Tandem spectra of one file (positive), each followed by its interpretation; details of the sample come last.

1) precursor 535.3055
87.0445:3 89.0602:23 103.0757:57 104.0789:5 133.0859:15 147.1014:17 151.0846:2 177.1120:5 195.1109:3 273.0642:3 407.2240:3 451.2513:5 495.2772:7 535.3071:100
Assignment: Ion formula probably C24H48NaO11+. Estimated probability 0.55. RT = 4.0 min.
Peak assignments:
535.3071 C24H48NaO11+ precursor
407.2240 C17H36NaO9+
177.1120 C8H17O4+
147.1014 C7H15O3+
103.0757 C5H11O2+
89.0602 C4H9O2+
87.0445 C4H7O2+

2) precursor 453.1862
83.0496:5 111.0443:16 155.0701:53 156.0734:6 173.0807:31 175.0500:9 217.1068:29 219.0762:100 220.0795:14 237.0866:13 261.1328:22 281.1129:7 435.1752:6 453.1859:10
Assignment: Candidate ion formulas, none certain: C25H29N2O4S+ (100% of fragment height). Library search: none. RT = 4.0 min

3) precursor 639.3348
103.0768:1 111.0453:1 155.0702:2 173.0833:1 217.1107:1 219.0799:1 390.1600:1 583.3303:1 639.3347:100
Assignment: Composition C28H56KO13+; not identified further. This ion alone may not settle the call. RT = 4.0 min

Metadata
Source: Homo sapiens
Mass spectrometer: Q Exactive
Preparation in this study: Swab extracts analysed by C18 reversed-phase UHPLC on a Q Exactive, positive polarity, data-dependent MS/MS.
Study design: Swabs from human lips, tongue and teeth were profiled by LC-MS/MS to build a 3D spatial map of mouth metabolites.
Material: mouth swab
Method: C18 RP-UHPLC, Q Exactive, positive mode
Dataset: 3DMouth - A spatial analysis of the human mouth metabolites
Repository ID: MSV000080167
